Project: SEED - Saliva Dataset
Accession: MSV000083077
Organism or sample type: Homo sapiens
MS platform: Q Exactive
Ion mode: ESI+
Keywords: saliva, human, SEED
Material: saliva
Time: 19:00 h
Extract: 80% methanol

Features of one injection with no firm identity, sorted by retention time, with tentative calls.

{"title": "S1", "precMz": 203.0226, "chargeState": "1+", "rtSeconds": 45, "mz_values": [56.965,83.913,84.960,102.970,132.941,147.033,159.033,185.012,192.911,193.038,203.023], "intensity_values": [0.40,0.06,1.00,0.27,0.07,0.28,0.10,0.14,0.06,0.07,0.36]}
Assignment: Reads as calcium adduct ion (CaC6H11O5+).

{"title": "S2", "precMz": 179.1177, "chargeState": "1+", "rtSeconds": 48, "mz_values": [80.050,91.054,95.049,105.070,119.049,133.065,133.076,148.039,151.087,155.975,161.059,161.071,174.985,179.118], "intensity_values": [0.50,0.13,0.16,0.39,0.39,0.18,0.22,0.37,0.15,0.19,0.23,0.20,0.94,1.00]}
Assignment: Best ion formula, uncertain: C10H15N2O+.

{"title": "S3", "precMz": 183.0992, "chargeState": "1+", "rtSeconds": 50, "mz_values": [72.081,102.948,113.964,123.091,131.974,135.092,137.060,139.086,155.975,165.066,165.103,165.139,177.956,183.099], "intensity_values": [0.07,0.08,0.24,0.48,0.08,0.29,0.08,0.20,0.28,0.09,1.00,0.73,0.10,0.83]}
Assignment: Likely inorganic or metal-containing ion. A better scan would help confirm this.

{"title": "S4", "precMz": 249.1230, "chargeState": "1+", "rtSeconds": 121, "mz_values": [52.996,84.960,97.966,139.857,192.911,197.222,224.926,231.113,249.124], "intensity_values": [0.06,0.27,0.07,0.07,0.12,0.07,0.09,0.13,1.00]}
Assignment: Best ion formula, uncertain: C13H17N2O3+. This ion alone may not settle the call.

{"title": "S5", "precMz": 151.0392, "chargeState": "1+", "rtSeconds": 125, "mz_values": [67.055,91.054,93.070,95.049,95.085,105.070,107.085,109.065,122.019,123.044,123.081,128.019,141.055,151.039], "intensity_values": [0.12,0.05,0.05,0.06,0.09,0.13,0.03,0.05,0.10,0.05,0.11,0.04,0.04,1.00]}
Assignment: Composition C8H7O3+; not identified further. A better scan would help confirm this.

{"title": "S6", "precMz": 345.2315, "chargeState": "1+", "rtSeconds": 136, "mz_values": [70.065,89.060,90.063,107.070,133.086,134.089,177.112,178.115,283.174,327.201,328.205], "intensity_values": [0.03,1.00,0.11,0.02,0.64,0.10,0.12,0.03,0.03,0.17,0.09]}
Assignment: Likely heptaethylene glycol, OCCOCCOCCOCCOCCOCCOCCO (C14H30O8, [M+NH4]+). Likely class: Organooxygen compounds. What was isolated is the M+1 isotope of that ion.

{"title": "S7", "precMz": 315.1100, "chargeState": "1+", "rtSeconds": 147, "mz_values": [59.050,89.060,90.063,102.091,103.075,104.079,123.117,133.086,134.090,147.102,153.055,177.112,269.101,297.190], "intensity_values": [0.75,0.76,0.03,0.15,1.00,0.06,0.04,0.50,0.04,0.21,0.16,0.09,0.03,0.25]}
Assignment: Fragments with one fitting formula: 153.055 C8H9O3+, 147.102 C7H15O3+, 133.086 C6H13O3+, 103.075 C5H11O2+, 102.091 C5H12NO+, 89.060 C4H9O2+, 59.050 C3H7O+. Possible markers: 133.086 (polyethylene glycol unit), 89.060 (polyethylene glycol unit). Formula candidates: C14H20ClN2O4+, score 0.36.

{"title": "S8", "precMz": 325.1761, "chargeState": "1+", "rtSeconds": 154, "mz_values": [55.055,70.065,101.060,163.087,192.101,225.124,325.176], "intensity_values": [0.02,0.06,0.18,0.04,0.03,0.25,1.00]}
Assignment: Formula candidates: C16H25N2O5+, score 0.66. If right, neutral C16H24N2O5, [M+H]+. Under C16H25N2O5+: assigned ions: 225.124 C11H17N2O3+, 192.101 C11H14NO2+, 163.087 C9H11N2O+, 101.060 C5H9O2+, 70.065 C4H8N+, 55.055 C4H7+.
